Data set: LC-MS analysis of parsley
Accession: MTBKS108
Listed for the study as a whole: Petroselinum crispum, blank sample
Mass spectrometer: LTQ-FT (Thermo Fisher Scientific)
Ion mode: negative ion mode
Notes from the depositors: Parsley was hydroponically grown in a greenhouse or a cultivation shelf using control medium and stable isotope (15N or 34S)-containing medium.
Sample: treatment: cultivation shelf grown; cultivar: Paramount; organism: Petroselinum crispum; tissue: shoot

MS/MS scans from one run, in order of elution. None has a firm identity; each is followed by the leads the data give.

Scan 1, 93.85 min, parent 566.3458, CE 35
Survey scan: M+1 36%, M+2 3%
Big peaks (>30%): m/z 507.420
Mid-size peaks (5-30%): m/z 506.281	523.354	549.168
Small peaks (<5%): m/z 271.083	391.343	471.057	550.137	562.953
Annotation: Best ion formula, uncertain: C27H53NO9P-. This scan alone may not settle the call. Some main peaks are unassigned, so the spectrum may be mixed.

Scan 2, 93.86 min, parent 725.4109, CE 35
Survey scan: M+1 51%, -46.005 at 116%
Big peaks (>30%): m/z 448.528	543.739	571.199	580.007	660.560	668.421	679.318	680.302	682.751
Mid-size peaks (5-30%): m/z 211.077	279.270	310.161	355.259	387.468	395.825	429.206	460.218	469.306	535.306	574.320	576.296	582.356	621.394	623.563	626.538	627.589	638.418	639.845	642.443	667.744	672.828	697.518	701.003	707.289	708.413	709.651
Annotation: Best ion formula, uncertain: C38H61O13-. Some main peaks are unassigned, so the spectrum may be mixed.

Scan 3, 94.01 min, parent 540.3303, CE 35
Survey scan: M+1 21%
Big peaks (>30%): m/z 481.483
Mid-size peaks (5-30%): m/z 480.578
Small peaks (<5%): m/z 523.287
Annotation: Best ion formula, uncertain: C25H51NO9P-. Some main peaks are unassigned, so the spectrum may be mixed.

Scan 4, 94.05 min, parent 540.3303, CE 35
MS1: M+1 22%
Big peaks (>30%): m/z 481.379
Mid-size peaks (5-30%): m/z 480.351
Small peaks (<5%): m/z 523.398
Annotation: Best ion formula, uncertain: C25H51NO9P-. Some main peaks are unassigned, so the spectrum may be mixed.

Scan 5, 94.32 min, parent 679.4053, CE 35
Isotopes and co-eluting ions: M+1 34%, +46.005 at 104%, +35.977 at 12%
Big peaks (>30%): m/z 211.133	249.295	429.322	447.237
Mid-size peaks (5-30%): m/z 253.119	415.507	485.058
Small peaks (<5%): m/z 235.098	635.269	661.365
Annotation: Best ion formula, uncertain: C37H59O11-.

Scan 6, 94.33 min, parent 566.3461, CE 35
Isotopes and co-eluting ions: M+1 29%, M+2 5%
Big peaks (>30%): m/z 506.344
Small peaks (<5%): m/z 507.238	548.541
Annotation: Best ion formula, uncertain: C27H53NO9P-.

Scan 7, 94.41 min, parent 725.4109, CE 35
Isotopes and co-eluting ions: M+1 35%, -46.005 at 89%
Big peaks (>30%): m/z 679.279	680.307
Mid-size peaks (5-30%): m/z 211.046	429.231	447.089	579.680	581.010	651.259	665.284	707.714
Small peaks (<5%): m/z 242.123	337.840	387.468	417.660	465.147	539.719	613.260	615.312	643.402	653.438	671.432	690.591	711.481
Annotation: Best ion formula, uncertain: C38H61O13-. This scan alone may not settle the call. Some main peaks are unassigned, so the spectrum may be mixed.

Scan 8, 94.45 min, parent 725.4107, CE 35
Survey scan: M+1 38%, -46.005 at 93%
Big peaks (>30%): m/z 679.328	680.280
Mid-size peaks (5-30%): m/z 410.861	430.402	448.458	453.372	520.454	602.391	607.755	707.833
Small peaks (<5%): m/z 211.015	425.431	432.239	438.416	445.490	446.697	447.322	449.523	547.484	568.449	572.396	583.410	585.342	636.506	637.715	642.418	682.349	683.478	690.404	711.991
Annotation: Best ion formula, uncertain: C38H61O13-. This scan alone may not settle the call. Some main peaks are unassigned, so the spectrum may be mixed.

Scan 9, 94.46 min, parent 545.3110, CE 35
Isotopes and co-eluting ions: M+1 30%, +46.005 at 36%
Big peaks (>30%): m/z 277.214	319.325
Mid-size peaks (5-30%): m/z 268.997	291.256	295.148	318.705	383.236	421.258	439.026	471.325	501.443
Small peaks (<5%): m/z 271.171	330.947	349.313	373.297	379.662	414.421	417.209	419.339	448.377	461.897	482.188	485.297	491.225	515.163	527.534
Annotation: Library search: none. Candidate ion formulas, none certain: C25H46N4O7P- (70% of fragment height). The first would be C25H47N4O7P as [M-H]-. Under C25H46N4O7P-: peaks explained: 421.258 C18H38N4O5P-, 419.339 C24H43N4O2-, 277.214 C13H29N2O4-, 268.997 C9H6N2O6P-.

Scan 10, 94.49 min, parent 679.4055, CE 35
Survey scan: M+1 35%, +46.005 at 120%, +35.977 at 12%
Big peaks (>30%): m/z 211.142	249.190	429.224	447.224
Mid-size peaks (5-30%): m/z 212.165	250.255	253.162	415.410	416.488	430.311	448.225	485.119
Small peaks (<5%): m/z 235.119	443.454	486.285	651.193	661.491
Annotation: Best ion formula, uncertain: C37H59O11-. Another ion of the same compound would help confirm this. Some main peaks are unassigned, so the spectrum may be mixed.

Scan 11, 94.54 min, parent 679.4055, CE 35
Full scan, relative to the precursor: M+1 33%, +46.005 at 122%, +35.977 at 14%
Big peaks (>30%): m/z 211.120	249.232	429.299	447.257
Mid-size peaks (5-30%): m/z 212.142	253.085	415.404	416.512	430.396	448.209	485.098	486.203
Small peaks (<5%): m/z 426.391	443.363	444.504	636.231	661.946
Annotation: Best ion formula, uncertain: C37H59O11-. Another ion of the same compound would help confirm this.

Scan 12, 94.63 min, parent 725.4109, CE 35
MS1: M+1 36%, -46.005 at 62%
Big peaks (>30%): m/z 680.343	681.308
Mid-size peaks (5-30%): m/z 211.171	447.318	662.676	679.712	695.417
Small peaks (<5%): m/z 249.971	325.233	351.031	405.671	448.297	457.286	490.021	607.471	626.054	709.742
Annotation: Best ion formula, uncertain: C38H61O13-. This scan alone may not settle the call.

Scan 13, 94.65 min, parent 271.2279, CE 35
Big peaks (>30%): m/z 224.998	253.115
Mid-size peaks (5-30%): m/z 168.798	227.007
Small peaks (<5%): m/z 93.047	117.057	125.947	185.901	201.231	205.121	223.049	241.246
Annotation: Best ion formula, uncertain: C16H31O3-. Some main peaks are unassigned, so the spectrum may be mixed.

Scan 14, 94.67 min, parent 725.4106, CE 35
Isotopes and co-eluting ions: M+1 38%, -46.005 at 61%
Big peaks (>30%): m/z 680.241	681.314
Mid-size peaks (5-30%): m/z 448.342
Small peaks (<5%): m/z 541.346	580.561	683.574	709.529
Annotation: Best ion formula, uncertain: C38H61O13-. This scan alone may not settle the call. Some main peaks are unassigned, so the spectrum may be mixed.

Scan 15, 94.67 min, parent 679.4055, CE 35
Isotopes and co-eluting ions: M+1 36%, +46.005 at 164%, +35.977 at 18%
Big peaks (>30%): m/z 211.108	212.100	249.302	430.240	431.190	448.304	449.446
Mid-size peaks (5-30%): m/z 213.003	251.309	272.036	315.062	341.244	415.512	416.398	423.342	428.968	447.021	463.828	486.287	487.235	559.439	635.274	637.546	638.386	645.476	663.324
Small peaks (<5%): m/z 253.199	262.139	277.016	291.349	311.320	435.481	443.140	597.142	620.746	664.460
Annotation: Best ion formula, uncertain: C37H59O11-. Another ion of the same compound would help confirm this. Some main peaks are unassigned, so the spectrum may be mixed.

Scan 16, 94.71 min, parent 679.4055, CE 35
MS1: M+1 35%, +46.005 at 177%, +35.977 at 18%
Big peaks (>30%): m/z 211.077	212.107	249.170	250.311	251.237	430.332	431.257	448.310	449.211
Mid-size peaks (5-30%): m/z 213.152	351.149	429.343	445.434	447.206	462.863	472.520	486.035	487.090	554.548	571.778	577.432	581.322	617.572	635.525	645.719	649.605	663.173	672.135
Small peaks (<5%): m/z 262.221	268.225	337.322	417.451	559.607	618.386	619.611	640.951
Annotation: Best ion formula, uncertain: C37H59O11-. Another ion of the same compound would help confirm this.
